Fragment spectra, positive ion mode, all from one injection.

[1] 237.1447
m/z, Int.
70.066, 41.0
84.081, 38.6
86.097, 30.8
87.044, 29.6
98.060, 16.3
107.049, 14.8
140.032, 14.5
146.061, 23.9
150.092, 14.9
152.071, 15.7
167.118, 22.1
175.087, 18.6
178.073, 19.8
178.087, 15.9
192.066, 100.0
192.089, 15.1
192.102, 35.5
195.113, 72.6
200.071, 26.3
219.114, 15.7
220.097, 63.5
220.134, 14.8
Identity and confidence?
Best ion formula, uncertain: C9H21N2O5+. Another ion of the same compound would help confirm this. It comes off at 31 s.

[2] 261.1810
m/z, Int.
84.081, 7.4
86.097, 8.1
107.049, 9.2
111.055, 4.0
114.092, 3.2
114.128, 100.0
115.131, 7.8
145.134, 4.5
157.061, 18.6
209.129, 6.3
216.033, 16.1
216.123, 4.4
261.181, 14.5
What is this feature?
Likely formula C12H24N2O4 ([M+H]+, ion C12H25N2O4+). Likely class: Carboxylic acids and derivatives. Confidence 0.78. It comes off at 28 s.
Peak formulas, by exact mass: 261.181 precursor | 216.123 C10H18NO4+ loss of C2H7N | 209.129 C11H17N2O2+ loss of CH8O2 | 145.134 C7H17N2O+ | 114.128 C7H16N+ | 107.049 C7H7O+ | 86.097 C5H12N+ | 84.081 C5H10N+

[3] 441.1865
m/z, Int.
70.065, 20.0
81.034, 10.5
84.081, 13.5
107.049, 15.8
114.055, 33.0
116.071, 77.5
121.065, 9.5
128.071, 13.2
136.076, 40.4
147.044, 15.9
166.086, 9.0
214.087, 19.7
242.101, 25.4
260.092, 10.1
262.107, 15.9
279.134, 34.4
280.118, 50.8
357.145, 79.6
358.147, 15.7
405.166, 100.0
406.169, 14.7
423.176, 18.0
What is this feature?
Likely formula C20H28N2O9 ([M+H]+, ion C20H29N2O9+). Confidence 0.79. It comes off at 38 s.
Possible structures for C20H28N2O9 [M+H]+ (probability): 0.09 O=C(CNC(Cc1ccc(O)cc1)C(=O)N1CCCC1C(=O)O)C(O)C(O)C(O)CO (in silico) | 0.05 O=C(O)C1CCCN1C(=O)C(Cc1ccc(O)cc1)NCC1(O)OC(CO)C(O)C1O (in silico) | 0.86 something else
Peak formulas, by exact mass: 423.176 C20H27N2O8+ loss of H2O | 405.166 C20H25N2O7+ loss of 2 H2O | 357.145 C19H21N2O5+ loss of CH8O4 | 280.118 C14H18NO5+ | 279.134 C14H19N2O4+ | 262.107 C14H16NO4+ | 260.092 C14H14NO4+ | 214.087 C13H12NO2+ | 166.086 C9H12NO2+ | 147.044 C9H7O2+ | 136.076 C8H10NO+ | 128.071 C6H10NO2+ | 121.065 C8H9O+ | 116.071 C5H10NO2+ | 114.055 C5H8NO2+ | 107.049 C7H7O+ | 84.081 C5H10N+ | 81.034 C5H5O+ | 70.065 C4H8N+

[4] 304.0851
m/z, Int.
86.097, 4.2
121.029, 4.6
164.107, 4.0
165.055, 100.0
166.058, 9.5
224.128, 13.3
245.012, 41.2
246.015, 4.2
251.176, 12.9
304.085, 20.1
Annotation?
Likely formula C12H18NO6S ([M]+, ion C12H18NO6S+). Confidence 0.84. It comes off at 38 s.
Possible structures for C12H18NO6S [M]+ (probability): 0.07 C[N+](C)(C)CCOC(=O)c1ccc(OS(=O)(=O)O)cc1 (in silico) | 0.05 C[N+](C)(C)CCOC(=O)c1cccc(OS(=O)(=O)O)c1 (in silico) | 0.88 something else
Peak formulas, by exact mass: 304.085 precursor | 245.012 C9H9O6S+ loss of C3H9N | 224.128 C12H18NO3+ loss of SO3 | 165.055 C9H9O3+ | 121.029 C7H5O2+ | 86.097 C5H12N+

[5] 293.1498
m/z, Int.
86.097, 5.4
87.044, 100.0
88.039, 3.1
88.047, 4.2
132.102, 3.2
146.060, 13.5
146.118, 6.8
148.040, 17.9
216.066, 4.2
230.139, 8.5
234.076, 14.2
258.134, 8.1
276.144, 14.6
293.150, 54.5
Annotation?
Likely formula C15H21N2O4 ([M]+, ion C15H21N2O4+). Confidence 0.84. It comes off at 28 s.
Possible structures for C15H21N2O4 [M]+ (probability): 0.23 C[N+](C)(C)CCOC(=O)CC1(O)C(=O)Nc2ccccc21 (in silico) | 0.77 something else
Peak formulas, by exact mass: 293.150 precursor | 234.076 C12H12NO4+ loss of C3H9N | 216.066 C12H10NO3+ loss of C3H11NO | 148.040 C8H6NO2+ | 146.118 C7H16NO2+ | 146.060 C9H8NO+ | 87.044 C4H7O2+ | 86.097 C5H12N+

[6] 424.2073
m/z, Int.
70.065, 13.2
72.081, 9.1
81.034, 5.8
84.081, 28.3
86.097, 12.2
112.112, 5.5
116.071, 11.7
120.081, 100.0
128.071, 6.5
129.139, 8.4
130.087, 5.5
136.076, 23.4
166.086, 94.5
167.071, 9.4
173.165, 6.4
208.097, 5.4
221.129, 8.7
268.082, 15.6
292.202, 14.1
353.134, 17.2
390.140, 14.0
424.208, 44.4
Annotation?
Low-mass fragments fit 173.165 C9H21N2O+, 136.076 C8H10NO+, 130.087 C6H12NO2+, 129.139 C7H17N2+, 128.071 C6H10NO2+, 120.081 C8H10N+, 116.071 C5H10NO2+, 112.112 C7H14N+, 86.097 C5H12N+, 84.081 C5H10N+, 81.034 C5H5O+, 72.081 C4H10N+, 70.065 C4H8N+. Commonly read as 136.076 (tyrosine immonium), 120.081 (phenylalanine immonium), 84.081 (lysine or pipecolate immonium), though other structures fit. It comes off at 31 s.

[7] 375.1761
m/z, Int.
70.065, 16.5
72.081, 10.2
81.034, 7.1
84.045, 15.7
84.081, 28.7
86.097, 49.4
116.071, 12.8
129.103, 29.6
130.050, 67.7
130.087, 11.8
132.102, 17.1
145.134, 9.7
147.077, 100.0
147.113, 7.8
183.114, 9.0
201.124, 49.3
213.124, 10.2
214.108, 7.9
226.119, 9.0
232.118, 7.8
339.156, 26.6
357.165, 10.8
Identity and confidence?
Best ion formula, uncertain: C16H27N2O8+. Likely class: Carboxylic acids and derivatives. Confidence 0.83. It comes off at 25 s.
Peak formulas, by exact mass: 357.165 C16H25N2O7+ loss of H2O | 339.156 C16H23N2O6+ loss of 2 H2O | 232.118 C10H18NO5+ | 214.108 C10H16NO4+ | 213.124 C10H17N2O3+ | 201.124 C9H17N2O3+ | 183.114 C9H15N2O2+ | 147.113 C6H15N2O2+ | 147.077 C5H11N2O3+ | 145.134 C7H17N2O+ | 132.102 C6H14NO2+ | 130.087 C6H12NO2+ | 130.050 C5H8NO3+ | 129.103 C6H13N2O+ | 116.071 C5H10NO2+ | 86.097 C5H12N+ | 84.081 C5H10N+ | 84.045 C4H6NO+ | 81.034 C5H5O+ | 72.081 C4H10N+ | 70.065 C4H8N+

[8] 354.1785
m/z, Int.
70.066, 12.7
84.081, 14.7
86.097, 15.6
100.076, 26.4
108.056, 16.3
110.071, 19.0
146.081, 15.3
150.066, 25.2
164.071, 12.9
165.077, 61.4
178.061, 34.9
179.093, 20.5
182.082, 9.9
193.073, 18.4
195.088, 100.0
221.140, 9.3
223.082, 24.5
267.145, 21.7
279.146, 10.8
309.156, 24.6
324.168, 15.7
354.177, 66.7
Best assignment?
Likely formula C15H23N5O5 ([M+H]+, ion C15H24N5O5+). Confidence 0.72. It comes off at 48 s.
Peak formulas, by exact mass: 354.177 precursor | 324.168 C14H22N5O4+ loss of CH2O | 309.156 C14H21N4O4+ loss of CH3NO | 279.146 C13H19N4O3+ loss of C2H5NO2 | 267.145 C12H19N4O3+ loss of C3H5NO2 | 223.082 C9H11N4O3+ | 221.140 C11H17N4O+ | 195.088 C8H11N4O2+ | 193.073 C8H9N4O2+ | 182.082 C9H12NO3+ | 179.093 C8H11N4O+ | 178.061 C8H8N3O2+ | 165.077 C7H9N4O+ | 164.071 C9H10NO2+ | 150.066 C7H8N3O+ | 146.081 C6H12NO3+ | 110.071 C5H8N3+ | 108.056 C5H6N3+ | 100.076 C5H10NO+ | 86.097 C5H12N+ | 84.081 C5H10N+ | 70.066 C4H8N+

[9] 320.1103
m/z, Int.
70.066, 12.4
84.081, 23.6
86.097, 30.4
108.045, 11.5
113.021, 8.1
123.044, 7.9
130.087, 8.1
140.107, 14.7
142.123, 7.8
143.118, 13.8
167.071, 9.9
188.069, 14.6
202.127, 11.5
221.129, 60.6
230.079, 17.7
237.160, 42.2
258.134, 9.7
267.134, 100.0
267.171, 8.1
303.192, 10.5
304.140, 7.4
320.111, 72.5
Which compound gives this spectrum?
Best ion formula, uncertain: C14H19NNaO6+. This scan alone may not settle the call. Some main peaks are unassigned, so the spectrum may be mixed. It comes off at 41 s.

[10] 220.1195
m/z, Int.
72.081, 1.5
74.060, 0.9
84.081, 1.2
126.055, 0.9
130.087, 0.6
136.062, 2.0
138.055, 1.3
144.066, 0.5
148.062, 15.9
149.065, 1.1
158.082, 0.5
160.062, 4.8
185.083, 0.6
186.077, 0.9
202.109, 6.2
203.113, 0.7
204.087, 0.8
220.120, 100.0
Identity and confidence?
[M+H]+ of C10H13N5O, probably Zeatin, CC(=CCNc1nc[nH]c2ncnc1-2)CO. Likely class: Imidazopyrimidines. Confidence 0.88. It comes off at 16 s.
Possible structures for C10H13N5O [M+H]+ (probability): 0.88 Zeatin, CC(=CCNc1nc[nH]c2ncnc1-2)CO | 0.12 something else
Peak formulas, by exact mass: 220.120 precursor | 202.109 C10H12N5+ loss of H2O | 160.062 C7H6N5+ loss of C3H8O | 148.062 C6H6N5+ (piece *CNc1nc[nH]c2ncnc1-2) | 136.062 C5H6N5+ protonated adenine | 84.081 C5H10N+ | 74.060 C3H8NO+ | 72.081 C4H10N+

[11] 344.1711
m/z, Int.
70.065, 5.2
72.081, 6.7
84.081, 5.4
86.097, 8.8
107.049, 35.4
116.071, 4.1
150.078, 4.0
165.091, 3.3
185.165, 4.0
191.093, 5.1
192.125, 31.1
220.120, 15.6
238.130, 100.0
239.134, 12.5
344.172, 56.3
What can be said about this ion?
Low-mass fragments fit 107.049 C7H7O+, 86.097 C5H12N+, 84.081 C5H10N+, 72.081 C4H10N+, 70.065 C4H8N+. It comes off at 41 s.

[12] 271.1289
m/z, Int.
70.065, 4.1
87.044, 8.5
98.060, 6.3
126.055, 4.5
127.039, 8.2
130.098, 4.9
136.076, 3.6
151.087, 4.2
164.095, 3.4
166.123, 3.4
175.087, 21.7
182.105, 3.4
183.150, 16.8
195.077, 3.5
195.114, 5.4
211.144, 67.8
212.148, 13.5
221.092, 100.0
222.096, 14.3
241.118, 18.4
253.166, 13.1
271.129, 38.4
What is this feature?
Likely formula C12H18N2O5 ([M+H]+, ion C12H19N2O5+). Confidence 0.75. It comes off at 49 s.
Peak formulas, by exact mass: 271.129 precursor | 241.118 C11H17N2O4+ loss of CH2O | 221.092 C11H13N2O3+ loss of CH6O2 | 195.114 C10H15N2O2+ loss of C2H4O3 | 183.150 C10H19N2O+ loss of C2O4 | 175.087 C10H11N2O+ loss of C2H8O4 | 151.087 C8H11N2O+ | 127.039 C6H7O3+ | 126.055 C6H8NO2+ | 98.060 C5H8NO+ | 87.044 C4H7O2+ | 70.065 C4H8N+

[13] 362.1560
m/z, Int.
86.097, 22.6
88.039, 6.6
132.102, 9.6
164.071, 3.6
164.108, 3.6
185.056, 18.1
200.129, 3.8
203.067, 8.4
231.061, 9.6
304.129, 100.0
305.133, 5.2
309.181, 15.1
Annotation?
Best ion formula, uncertain: C14H24N3O8+. It comes off at 55 s.

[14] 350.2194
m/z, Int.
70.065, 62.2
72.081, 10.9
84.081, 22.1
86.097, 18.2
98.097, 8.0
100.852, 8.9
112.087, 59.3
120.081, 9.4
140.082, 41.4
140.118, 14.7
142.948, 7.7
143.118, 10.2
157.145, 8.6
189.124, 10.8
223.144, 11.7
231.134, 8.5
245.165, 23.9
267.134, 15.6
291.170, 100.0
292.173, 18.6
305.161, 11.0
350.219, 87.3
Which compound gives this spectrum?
Precursor loses C2H7N to 305.161. Low-mass fragments fit 157.145 C7H17N4+, 143.118 C7H15N2O+, 140.118 C7H14N3+, 140.082 C6H10N3O+, 120.081 C8H10N+, 112.087 C5H10N3+, 98.097 C6H12N+, 86.097 C5H12N+, 84.081 C5H10N+, 72.081 C4H10N+, 70.065 C4H8N+. Commonly read as 86.097 (leucine or isoleucine immonium), 84.081 (lysine or pipecolate immonium), 70.065 (proline immonium), though other structures fit. Ranked ion formulas (unconfirmed): C17H28N5O3+ 0.14. It comes off at 48 s.

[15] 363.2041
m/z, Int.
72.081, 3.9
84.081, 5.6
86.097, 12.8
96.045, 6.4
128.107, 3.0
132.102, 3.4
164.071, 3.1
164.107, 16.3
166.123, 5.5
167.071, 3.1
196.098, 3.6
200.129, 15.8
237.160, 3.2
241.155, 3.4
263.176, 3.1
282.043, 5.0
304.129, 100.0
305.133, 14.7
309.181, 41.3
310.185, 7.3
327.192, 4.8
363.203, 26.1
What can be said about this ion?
Low-mass fragments fit 166.123 C10H16NO+, 164.107 C10H14NO+, 96.045 C5H6NO+, 86.097 C5H12N+, 84.081 C5H10N+. It comes off at 58 s.

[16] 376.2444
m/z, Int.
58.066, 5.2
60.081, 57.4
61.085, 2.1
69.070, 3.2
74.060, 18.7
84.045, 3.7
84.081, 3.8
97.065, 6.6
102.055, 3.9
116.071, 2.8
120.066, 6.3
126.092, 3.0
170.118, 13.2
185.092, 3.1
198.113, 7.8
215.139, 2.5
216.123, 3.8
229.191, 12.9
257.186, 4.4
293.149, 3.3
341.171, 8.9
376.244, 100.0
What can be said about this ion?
Low-mass fragments fit 170.118 C9H16NO2+, 126.092 C7H12NO+, 120.066 C4H10NO3+, 102.055 C4H8NO2+, 97.065 C6H9O+, 84.081 C5H10N+, 84.045 C4H6NO+, 74.060 C3H8NO+, 69.070 C5H9+, 60.081 C3H10N+, 58.066 C3H8N+. Ranked ion formulas (unconfirmed): C17H34N3O6+ 0.40. It comes off at 53 s.

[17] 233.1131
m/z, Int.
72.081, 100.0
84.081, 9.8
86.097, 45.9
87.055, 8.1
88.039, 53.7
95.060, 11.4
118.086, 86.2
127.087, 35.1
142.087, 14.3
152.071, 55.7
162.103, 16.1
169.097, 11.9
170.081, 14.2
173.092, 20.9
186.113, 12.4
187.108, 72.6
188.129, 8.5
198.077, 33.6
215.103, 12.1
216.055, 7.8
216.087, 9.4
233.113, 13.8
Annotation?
[M+H]+ of C9H16N2O5; a weak lead is Aspartyl-Valine, CC(C)C(NC(=O)C(N)CC(=O)O)C(=O)O or something close to it. Likely class: Carboxylic acids and derivatives. Confidence 0.51. It comes off at 23 s.
Possible structures for C9H16N2O5 [M+H]+ (probability): 0.19 Aspartyl-Valine, CC(C)C(NC(=O)C(N)CC(=O)O)C(=O)O | 0.81 something else
Peak formulas, by exact mass: 233.113 precursor | 216.087 C9H14NO5+ loss of NH3 | 215.103 C9H15N2O4+ loss of H2O | 198.077 C9H12NO4+ loss of H2O + NH3 | 187.108 C8H15N2O3+ loss of CH2O2 | 173.092 C7H13N2O3+ loss of C2H4O2 | 170.081 C8H12NO3+ loss of CH5NO2 | 169.097 C8H13N2O2+ loss of CH2O2 + H2O | 152.071 C8H10NO2+ loss of CH7NO3 | 142.087 C7H12NO2+ loss of C2H5NO3 | 127.087 C6H11N2O+ | 118.086 C5H12NO2+ | 95.060 C5H7N2+ | 88.039 C3H6NO2+ | 87.055 C3H7N2O+ | 86.097 C5H12N+ | 84.081 C5H10N+ | 72.081 C4H10N+

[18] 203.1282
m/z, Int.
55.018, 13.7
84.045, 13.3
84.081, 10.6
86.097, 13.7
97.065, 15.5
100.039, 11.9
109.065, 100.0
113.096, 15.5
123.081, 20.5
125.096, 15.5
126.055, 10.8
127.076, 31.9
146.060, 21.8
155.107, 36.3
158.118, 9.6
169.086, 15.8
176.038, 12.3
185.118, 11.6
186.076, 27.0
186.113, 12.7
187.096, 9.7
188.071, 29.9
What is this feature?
Precursor loses H2O to 185.118. Low-mass fragments fit 158.118 C8H16NO2+, 155.107 C9H15O2+, 127.076 C7H11O2+, 125.096 C8H13O+, 113.096 C7H13O+, 97.065 C6H9O+, 86.097 C5H12N+, 84.081 C5H10N+, 55.018 C3H3O+. It comes off at 46 s.

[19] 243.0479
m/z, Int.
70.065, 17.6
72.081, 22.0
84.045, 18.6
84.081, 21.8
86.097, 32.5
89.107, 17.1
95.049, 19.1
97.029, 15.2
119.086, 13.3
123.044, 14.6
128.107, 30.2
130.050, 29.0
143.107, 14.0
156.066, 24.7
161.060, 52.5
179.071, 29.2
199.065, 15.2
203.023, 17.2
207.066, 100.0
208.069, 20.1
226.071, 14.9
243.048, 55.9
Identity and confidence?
Low-mass fragments fit 97.029 C5H5O2+, 84.045 C4H6NO+. Commonly read as 84.045 (glutamate or glutamine fragment), though other structures fit. It comes off at 56 s.

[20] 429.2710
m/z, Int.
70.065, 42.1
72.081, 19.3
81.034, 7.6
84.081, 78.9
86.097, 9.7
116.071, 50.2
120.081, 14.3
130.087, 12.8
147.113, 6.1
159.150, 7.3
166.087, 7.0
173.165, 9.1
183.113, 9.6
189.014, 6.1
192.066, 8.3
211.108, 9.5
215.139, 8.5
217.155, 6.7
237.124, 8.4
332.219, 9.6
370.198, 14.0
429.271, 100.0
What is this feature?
[2M+H]+ of C10H18N2O3; a weak lead is Valylproline, CC(C)C(N)C(=O)N1CCCC1C(=O)O or something close to it. Likely class: Carboxylic acids and derivatives. Another ion of the same compound would help confirm this. Confidence 0.63. It comes off at 30 s.
Peak formulas, by exact mass: 429.271 precursor | 370.198 C17H28N3O6+ loss of C3H9N | 332.219 C15H30N3O5+ loss of C5H7NO | 237.124 C12H17N2O3+ | 217.155 C10H21N2O3+ | 215.139 C10H19N2O3+ | 211.108 C10H15N2O3+ | 192.066 C10H10NO3+ | 189.014 C5H5N2O6+ | 183.113 C9H15N2O2+ | 173.165 C9H21N2O+ | 166.087 C9H12NO2+ | 159.150 C8H19N2O+ | 147.113 C6H15N2O2+ | 130.087 C6H12NO2+ | 120.081 C8H10N+ | 116.071 C5H10NO2+ | 86.097 C5H12N+ | 84.081 C5H10N+ | 81.034 C5H5O+ | 72.081 C4H10N+ | 70.065 C4H8N+

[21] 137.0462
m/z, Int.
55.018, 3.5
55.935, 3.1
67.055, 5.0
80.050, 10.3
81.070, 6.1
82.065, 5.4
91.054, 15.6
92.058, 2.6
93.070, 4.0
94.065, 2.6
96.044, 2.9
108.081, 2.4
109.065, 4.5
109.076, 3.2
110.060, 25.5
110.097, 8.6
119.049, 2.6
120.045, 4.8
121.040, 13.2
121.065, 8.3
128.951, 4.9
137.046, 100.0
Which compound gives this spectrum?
Best ion formula, uncertain: C5H5N4O+. This scan alone may not settle the call. It comes off at 45 s.

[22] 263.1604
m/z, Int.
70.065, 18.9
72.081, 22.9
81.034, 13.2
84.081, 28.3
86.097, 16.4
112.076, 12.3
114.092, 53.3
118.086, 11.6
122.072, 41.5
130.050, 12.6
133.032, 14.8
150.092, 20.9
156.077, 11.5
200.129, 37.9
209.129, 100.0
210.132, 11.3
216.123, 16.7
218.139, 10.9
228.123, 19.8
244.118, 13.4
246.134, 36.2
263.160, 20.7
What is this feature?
Likely formula C11H22N2O5 ([M+H]+, ion C11H23N2O5+). Confidence 0.86. It comes off at 19 s.
Possible structures for C11H22N2O5 [M+H]+ (probability): 0.10 CC(=O)NCCCCNCC(=O)C(O)C(O)CO (in silico) | 0.90 something else
Peak formulas, by exact mass: 263.160 precursor | 246.134 C11H20NO5+ loss of NH3 | 228.123 C11H18NO4+ loss of H2O + NH3 | 218.139 C10H20NO4+ loss of CH3NO | 216.123 C10H18NO4+ loss of CH5NO | 209.129 C11H17N2O2+ loss of 3 H2O | 200.129 C10H18NO3+ loss of CH5NO2 | 150.092 C9H12NO+ | 130.050 C5H8NO3+ | 118.086 C5H12NO2+ | 114.092 C6H12NO+ | 112.076 C6H10NO+ | 86.097 C5H12N+ | 84.081 C5H10N+ | 81.034 C5H5O+ | 72.081 C4H10N+ | 70.065 C4H8N+

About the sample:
Species: Homo sapiens
Acquired on: Q Exactive
Study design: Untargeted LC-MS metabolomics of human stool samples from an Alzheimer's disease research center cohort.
Material: stool
Study: U19 Stanford ADRC Samples
